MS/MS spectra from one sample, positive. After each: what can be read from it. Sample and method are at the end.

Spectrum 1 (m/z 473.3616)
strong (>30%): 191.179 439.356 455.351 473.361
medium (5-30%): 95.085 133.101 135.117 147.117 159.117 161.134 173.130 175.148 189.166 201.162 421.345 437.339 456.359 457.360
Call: The ion is C30H49O4+. This scan alone may not settle the call. RT 9.2 min.
Peak formulas, by exact mass: m/z 473.361 precursor; m/z 456.359 C30H48O3+•; m/z 455.351 C30H47O3+; m/z 437.339 C30H45O2+; m/z 201.162 C15H21+; m/z 191.179 C14H23+; m/z 159.117 C12H15+; m/z 135.117 C10H15+; m/z 95.085 C7H11+

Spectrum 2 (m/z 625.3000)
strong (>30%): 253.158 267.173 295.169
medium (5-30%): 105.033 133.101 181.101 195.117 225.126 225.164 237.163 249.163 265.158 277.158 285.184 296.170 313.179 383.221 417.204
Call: C35H45O10+; most likely C35H44O10 as [M+H]+. No structure assigned. RT 9.2 min.
Peak formulas, by exact mass: m/z 417.204 C27H29O4+; m/z 383.221 C24H31O4+; m/z 313.179 C20H25O3+; m/z 295.169 C20H23O2+; m/z 285.184 C19H25O2+; m/z 277.158 C20H21O+; m/z 267.173 C19H23O+; m/z 265.158 C19H21O+; m/z 253.158 C18H21O+; m/z 249.163 C19H21+; m/z 237.163 C18H21+; m/z 225.164 C17H21+; m/z 225.126 C16H17O+; m/z 195.117 C15H15+; m/z 181.101 C14H13+; m/z 105.033 C7H5O+

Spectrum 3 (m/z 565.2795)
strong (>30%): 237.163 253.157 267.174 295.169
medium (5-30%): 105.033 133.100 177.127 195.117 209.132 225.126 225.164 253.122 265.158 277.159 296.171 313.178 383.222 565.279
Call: Best ion formula, uncertain: C33H41O8+. RT 9.3 min.
Peak formulas, by exact mass: m/z 565.279 precursor; m/z 383.222 C24H31O4+; m/z 313.178 C20H25O3+; m/z 295.169 C20H23O2+; m/z 277.159 C20H21O+; m/z 267.174 C19H23O+; m/z 265.158 C19H21O+; m/z 253.157 C18H21O+; m/z 253.122 C17H17O2+; m/z 237.163 C18H21+; m/z 225.164 C17H21+; m/z 225.126 C16H17O+; m/z 209.132 C16H17+; m/z 195.117 C15H15+; m/z 177.127 C12H17O+; m/z 105.033 C7H5O+

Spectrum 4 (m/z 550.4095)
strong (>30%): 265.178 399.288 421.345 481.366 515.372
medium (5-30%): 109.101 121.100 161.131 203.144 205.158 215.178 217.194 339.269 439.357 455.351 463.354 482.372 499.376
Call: C32H56NO6+; most likely C32H52O6 as [M+NH4]+. No structure assigned. RT 9.3 min.
Peak formulas, by exact mass: m/z 515.372 C32H51O5+; m/z 455.351 C30H47O3+; m/z 439.357 C30H47O2+; m/z 421.345 C30H45O+; m/z 265.178 C16H25O3+; m/z 217.194 C16H25+; m/z 215.178 C16H23+; m/z 205.158 C14H21O+; m/z 109.101 C8H13+

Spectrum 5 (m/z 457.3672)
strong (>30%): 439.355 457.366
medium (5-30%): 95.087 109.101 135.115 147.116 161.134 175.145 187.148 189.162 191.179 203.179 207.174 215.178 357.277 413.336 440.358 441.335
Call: C30H49O3+; most likely C30H48O3 as [M+H]+. No structure assigned. RT 9.4 min.
Peak formulas, by exact mass: m/z 457.366 precursor; m/z 441.335 C29H45O3+; m/z 439.355 C30H47O2+; m/z 357.277 C24H37O2+; m/z 215.178 C16H23+; m/z 207.174 C14H23O+; m/z 203.179 C15H23+; m/z 191.179 C14H23+; m/z 189.162 C14H21+; m/z 187.148 C14H19+; m/z 147.116 C11H15+; m/z 135.115 C10H15+; m/z 109.101 C8H13+

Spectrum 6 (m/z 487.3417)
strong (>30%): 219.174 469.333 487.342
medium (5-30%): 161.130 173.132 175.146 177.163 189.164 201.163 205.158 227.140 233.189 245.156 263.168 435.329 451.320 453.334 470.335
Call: The ion is C30H47O5+. RT 9.4 min.

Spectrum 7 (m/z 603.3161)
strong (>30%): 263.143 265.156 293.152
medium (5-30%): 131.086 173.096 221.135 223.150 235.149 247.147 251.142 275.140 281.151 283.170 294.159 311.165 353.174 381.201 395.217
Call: C33H47O10+; most likely C33H46O10 as [M+H]+. No structure assigned. RT 9.5 min.
Peak formulas, by exact mass: m/z 353.174 C22H25O4+; m/z 294.159 C20H22O2+•; m/z 293.152 C20H21O2+; m/z 281.151 C19H21O2+; m/z 265.156 C19H21O+; m/z 263.143 C19H19O+; m/z 251.142 C18H19O+; m/z 247.147 C19H19+; m/z 173.096 C12H13O+

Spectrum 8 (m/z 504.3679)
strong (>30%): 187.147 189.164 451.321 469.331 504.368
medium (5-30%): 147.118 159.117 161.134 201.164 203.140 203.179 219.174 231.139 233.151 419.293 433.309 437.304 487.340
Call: Best ion formula, uncertain: C30H50NO5+. RT 9.5 min.
Peak formulas, by exact mass: m/z 504.368 precursor; m/z 487.340 C30H47O5+; m/z 469.331 C30H45O4+; m/z 451.321 C30H43O3+; m/z 437.304 C29H41O3+; m/z 433.309 C30H41O2+; m/z 419.293 C29H39O2+; m/z 219.174 C15H23O+; m/z 203.179 C15H23+; m/z 189.164 C14H21+; m/z 187.147 C14H19+

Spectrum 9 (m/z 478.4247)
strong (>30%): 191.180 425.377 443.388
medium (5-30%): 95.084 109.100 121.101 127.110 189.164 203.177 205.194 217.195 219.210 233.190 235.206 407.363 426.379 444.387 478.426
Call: [M+NH4]+ of C30H52O3; a weak lead is Cabraleadiol, CC(C)(O)C1CCC(C)(C2CCC3(C)C2CCC2C4(C)CCC(O)C(C)(C)C4CCC23C)O1 or something close to it. RT 9.6 min.
Peak formulas, by exact mass: m/z 478.426 precursor; m/z 443.388 C30H51O2+; m/z 425.377 C30H49O+; m/z 233.190 C16H25O+; m/z 219.210 C16H27+; m/z 217.195 C16H25+; m/z 205.194 C15H25+; m/z 203.177 C15H23+; m/z 191.180 C14H23+; m/z 189.164 C14H21+; m/z 109.100 C8H13+; m/z 95.084 C7H11+
Structure candidates for C30H52O3 [M+NH4]+, most likely first: Cabraleadiol, CC(C)(O)C1CCC(C)(C2CCC3(C)C2CCC2C4(C)CCC(O)C(C)(C)C4CCC23C)O1, p=0.18; C=C(CCC(O)C(C)(C)O)C1CCC2(C)C1CCC1C3(C)CCC(O)C(C)(C)C3CCC12C, p=0.04; Protopanaxadiol, CC(C)=CCCC(C)(O)C1CCC2(C)C1C(O)CC1C3(C)CCC(O)C(C)(C)C3CCC12C, p=0.03; other, p=0.75

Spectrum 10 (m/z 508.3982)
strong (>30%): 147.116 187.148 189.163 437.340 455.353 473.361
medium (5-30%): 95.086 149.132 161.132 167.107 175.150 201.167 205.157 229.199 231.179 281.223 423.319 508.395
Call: C30H54NO5+; most likely C30H50O5 as [M+NH4]+. No structure assigned. This scan alone may not settle the call. RT 9.6 min.
Peak formulas, by exact mass: m/z 508.395 precursor; m/z 473.361 C30H49O4+; m/z 455.353 C30H47O3+; m/z 437.340 C30H45O2+; m/z 205.157 C14H21O+; m/z 189.163 C14H21+; m/z 167.107 C10H15O2+; m/z 147.116 C11H15+; m/z 95.086 C7H11+

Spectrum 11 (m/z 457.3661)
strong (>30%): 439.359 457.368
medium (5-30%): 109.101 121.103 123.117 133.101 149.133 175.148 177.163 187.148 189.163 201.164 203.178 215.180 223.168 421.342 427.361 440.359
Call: C30H49O3+; most likely C30H48O3 as [M+H]+. No structure assigned. RT 9.6 min.

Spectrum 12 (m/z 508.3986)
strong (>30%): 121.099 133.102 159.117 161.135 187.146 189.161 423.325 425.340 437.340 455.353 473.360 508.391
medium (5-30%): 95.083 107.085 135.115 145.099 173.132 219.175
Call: The ion is C30H54NO5+. This scan alone may not settle the call. RT 9.6 min.

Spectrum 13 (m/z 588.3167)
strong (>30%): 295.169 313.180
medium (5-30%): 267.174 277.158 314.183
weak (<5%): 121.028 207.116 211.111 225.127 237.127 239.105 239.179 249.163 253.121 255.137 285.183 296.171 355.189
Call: Best ion formula, uncertain: C32H46NO9+. RT 9.6 min.
Peak formulas, by exact mass: m/z 313.180 C20H25O3+; m/z 295.169 C20H23O2+; m/z 285.183 C19H25O2+; m/z 277.158 C20H21O+; m/z 267.174 C19H23O+; m/z 253.121 C17H17O2+; m/z 225.127 C16H17O+; m/z 121.028 C7H5O2+

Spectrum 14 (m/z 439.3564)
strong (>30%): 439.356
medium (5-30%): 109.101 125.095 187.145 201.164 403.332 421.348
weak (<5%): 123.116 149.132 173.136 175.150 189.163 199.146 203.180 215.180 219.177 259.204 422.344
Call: The ion is C30H47O2+. RT 9.6 min.
Peak formulas, by exact mass: m/z 439.356 precursor; m/z 403.332 C30H43+; m/z 259.204 C18H27O+; m/z 215.180 C16H23+; m/z 203.180 C15H23+; m/z 201.164 C15H21+; m/z 199.146 C15H19+; m/z 189.163 C14H21+; m/z 125.095 C8H13O+; m/z 123.116 C9H15+; m/z 109.101 C8H13+

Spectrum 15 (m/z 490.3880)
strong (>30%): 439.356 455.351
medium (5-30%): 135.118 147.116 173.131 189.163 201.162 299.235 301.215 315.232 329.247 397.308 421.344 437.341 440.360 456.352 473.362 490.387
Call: The ion is C30H52NO4+. RT 9.7 min.
Peak formulas, by exact mass: m/z 490.387 precursor; m/z 473.362 C30H49O4+; m/z 455.351 C30H47O3+; m/z 437.341 C30H45O2+; m/z 397.308 C27H41O2+; m/z 329.247 C22H33O2+; m/z 315.232 C21H31O2+; m/z 301.215 C20H29O2+; m/z 299.235 C21H31O+; m/z 201.162 C15H21+; m/z 189.163 C14H21+; m/z 173.131 C13H17+; m/z 147.116 C11H15+

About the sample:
Source: Euphorbia myrsinites
Acquired on: Maxis II q-TOF
Preparation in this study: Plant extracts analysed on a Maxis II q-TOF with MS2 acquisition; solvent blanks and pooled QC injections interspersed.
Dataset: Various plant parts
